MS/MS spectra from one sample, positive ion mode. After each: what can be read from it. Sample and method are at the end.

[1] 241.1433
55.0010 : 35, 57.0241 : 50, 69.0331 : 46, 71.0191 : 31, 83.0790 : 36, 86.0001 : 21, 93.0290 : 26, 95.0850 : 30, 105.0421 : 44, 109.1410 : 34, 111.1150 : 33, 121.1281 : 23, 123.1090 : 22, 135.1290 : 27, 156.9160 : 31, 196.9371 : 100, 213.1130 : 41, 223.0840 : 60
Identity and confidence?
Precursor loses C6H10O4 to 95.0850. No confident formula. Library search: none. Retention time: 2.9 min.

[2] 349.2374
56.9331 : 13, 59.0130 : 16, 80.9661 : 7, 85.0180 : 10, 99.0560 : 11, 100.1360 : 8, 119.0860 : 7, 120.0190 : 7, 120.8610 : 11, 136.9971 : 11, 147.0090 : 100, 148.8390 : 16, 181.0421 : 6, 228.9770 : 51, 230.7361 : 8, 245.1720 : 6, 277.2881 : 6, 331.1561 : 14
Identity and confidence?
Ion formula probably C21H33O4+. Retention time: 2.9 min.

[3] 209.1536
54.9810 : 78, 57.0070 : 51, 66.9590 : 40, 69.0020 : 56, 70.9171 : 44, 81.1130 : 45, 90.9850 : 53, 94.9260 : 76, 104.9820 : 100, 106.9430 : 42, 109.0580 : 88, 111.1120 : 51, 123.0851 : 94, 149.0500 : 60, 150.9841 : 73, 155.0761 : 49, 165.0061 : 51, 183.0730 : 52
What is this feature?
Ion formula probably C13H21O2+. Some main peaks are unassigned, so the spectrum may be mixed. Retention time: 2.9 min.

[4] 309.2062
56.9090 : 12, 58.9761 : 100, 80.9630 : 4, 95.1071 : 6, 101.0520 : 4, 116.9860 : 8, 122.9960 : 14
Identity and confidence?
Ion formula probably C18H29O4+. Another ion of the same compound would help confirm this. Some main peaks are unassigned, so the spectrum may be mixed. Retention time: 3.0 min.

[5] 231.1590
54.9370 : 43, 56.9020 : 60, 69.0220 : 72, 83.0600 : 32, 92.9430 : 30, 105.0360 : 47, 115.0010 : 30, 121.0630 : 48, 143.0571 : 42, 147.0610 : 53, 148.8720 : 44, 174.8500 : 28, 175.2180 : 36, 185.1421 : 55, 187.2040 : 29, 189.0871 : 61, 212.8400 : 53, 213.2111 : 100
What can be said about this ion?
No confident formula. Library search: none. Retention time: 3.0 min.

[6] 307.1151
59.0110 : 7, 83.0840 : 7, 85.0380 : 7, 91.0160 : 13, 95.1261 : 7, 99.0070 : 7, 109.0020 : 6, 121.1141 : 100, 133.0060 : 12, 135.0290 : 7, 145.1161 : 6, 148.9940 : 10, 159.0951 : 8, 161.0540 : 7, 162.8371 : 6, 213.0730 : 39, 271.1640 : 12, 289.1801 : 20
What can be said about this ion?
Ion formula probably C14H20NaO6+. Another ion of the same compound would help confirm this. Retention time: 3.0 min.

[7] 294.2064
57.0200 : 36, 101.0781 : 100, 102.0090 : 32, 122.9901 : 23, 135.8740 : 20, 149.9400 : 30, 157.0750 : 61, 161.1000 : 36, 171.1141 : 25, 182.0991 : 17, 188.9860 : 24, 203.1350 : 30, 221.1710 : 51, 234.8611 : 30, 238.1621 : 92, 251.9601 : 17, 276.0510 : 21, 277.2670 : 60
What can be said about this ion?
Ion formula probably C17H28NO3+. Some main peaks are unassigned, so the spectrum may be mixed. Retention time: 3.0 min.

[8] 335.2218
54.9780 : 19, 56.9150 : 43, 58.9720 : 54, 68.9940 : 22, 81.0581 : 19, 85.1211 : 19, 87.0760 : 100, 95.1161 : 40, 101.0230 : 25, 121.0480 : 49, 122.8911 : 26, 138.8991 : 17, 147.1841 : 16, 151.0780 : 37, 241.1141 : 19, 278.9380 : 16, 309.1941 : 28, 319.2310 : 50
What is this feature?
Ion formula probably C20H31O4+. Some main peaks are unassigned, so the spectrum may be mixed. Retention time: 3.0 min.

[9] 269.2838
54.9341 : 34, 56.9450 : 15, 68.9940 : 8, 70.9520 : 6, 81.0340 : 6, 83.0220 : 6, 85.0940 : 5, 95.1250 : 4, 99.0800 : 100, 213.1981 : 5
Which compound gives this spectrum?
Ion formula probably C18H37O+. Retention time: 3.0 min.
Fragment ions: 99.0800: C6H11O+

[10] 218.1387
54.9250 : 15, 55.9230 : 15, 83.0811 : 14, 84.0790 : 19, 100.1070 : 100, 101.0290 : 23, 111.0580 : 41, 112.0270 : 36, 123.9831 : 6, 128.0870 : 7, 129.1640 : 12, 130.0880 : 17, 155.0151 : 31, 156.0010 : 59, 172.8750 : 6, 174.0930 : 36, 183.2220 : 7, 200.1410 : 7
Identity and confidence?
Ion formula probably C10H20NO4+. Some main peaks are unassigned, so the spectrum may be mixed. Retention time: 3.1 min.

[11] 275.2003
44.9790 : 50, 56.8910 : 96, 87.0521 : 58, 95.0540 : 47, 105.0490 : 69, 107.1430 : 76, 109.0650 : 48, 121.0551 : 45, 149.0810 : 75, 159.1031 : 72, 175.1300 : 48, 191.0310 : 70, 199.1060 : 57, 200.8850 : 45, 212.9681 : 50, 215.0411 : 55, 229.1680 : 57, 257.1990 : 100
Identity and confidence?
Ion formula probably C18H27O2+. Some main peaks are unassigned, so the spectrum may be mixed. Retention time: 3.1 min.

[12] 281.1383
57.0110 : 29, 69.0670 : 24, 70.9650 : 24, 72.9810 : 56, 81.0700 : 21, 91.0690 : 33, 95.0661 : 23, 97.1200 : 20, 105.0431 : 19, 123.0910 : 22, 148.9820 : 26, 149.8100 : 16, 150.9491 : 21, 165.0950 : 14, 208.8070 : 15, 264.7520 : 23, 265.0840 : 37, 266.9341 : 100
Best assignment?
No confident formula. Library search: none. Retention time: 3.1 min.

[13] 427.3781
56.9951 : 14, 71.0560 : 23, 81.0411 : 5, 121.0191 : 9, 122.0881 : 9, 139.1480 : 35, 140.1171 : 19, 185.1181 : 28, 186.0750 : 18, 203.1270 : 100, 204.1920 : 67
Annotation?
Ion C26H51O4+, likely [M+H]+ of C26H50O4; structure open. Retention time: 3.1 min.

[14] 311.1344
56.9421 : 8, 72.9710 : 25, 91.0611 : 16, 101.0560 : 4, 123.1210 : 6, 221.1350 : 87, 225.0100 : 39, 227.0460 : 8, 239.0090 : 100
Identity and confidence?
Likely siloxane background ion. A better scan would help confirm this. Retention time: 3.1 min.

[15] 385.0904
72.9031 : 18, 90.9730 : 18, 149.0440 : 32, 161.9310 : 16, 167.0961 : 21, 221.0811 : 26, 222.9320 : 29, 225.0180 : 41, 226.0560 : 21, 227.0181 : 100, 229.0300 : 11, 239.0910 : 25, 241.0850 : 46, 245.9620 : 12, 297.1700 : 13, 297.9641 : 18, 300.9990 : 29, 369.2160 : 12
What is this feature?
Likely siloxane background ion. A better scan would help confirm this. Retention time: 3.1 min.

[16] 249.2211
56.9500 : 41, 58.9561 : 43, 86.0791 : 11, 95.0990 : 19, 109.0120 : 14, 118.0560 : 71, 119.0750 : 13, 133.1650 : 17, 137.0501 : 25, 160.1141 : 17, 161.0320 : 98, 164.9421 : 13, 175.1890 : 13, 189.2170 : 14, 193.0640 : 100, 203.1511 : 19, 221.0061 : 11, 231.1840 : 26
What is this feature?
No confident formula. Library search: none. Retention time: 3.1 min.

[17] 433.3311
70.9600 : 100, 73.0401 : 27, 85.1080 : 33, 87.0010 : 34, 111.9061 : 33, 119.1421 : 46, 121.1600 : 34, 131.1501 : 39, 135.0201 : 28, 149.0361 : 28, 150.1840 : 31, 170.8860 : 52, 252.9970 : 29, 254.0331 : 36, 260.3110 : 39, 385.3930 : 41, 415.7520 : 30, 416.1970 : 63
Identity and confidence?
Ion formula probably C27H45O4+. Some main peaks are unassigned, so the spectrum may be mixed. Retention time: 3.1 min.

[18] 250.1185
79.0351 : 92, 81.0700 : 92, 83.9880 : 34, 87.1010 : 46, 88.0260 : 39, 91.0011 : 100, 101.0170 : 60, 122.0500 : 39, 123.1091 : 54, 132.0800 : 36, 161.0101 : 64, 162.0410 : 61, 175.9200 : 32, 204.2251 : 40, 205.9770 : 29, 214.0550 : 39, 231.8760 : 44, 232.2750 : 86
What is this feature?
No confident formula. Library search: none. Retention time: 3.1 min.

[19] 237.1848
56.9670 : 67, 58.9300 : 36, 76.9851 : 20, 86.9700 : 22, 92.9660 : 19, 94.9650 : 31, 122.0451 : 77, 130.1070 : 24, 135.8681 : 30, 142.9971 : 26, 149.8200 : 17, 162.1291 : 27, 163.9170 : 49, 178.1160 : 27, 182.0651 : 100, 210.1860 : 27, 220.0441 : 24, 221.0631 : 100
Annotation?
Ion formula probably C15H25O2+. Some main peaks are unassigned, so the spectrum may be mixed. Retention time: 3.1 min.

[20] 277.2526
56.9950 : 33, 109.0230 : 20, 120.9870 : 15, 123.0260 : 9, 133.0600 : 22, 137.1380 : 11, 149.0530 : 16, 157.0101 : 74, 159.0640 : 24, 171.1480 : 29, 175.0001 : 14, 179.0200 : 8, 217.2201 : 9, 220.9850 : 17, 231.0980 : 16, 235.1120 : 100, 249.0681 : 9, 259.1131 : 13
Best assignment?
Ion formula probably C19H33O+. Some main peaks are unassigned, so the spectrum may be mixed. Retention time: 3.1 min.

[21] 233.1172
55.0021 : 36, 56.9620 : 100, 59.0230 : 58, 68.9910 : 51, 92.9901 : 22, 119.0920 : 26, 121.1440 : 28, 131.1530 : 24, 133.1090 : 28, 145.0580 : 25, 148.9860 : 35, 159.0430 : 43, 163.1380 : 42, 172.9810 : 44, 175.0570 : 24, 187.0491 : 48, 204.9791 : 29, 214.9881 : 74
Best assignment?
Ion formula probably C14H17O3+. Another ion of the same compound would help confirm this. Some main peaks are unassigned, so the spectrum may be mixed. Retention time: 3.1 min.

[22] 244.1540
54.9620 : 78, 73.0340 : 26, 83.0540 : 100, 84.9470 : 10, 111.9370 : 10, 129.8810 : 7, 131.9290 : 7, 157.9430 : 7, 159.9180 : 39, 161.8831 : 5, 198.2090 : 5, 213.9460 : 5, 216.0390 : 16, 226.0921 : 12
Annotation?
The ion is C12H22NO4+. A better scan would help confirm this. Some main peaks are unassigned, so the spectrum may be mixed. Retention time: 3.2 min.

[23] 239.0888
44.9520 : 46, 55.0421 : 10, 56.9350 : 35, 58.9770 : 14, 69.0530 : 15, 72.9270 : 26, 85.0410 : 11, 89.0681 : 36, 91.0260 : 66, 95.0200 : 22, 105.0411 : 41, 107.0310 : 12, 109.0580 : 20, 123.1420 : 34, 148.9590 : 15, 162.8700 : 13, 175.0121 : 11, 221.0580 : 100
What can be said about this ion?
No confident formula. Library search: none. Retention time: 3.2 min.

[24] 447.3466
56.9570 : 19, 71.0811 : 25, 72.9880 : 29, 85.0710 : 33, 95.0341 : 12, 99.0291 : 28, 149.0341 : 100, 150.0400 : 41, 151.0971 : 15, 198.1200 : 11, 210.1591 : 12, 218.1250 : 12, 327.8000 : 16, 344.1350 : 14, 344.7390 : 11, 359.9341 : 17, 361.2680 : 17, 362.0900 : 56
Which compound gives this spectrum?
Ion formula probably C28H47O4+. Some main peaks are unassigned, so the spectrum may be mixed. Retention time: 3.2 min.

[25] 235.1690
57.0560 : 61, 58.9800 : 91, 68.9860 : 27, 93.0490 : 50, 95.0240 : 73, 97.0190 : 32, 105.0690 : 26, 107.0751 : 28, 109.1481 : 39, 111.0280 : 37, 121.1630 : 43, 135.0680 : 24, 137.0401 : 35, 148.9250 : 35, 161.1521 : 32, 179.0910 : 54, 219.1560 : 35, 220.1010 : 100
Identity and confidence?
Ion formula probably C15H23O2+. A better scan would help confirm this. Some main peaks are unassigned, so the spectrum may be mixed. Retention time: 3.2 min.

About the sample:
Organism: Homo sapiens
Instrument: Orbitrap Eclipse
Material: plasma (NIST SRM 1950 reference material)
Method: MS/MS in quadrupole linear ion trap
Data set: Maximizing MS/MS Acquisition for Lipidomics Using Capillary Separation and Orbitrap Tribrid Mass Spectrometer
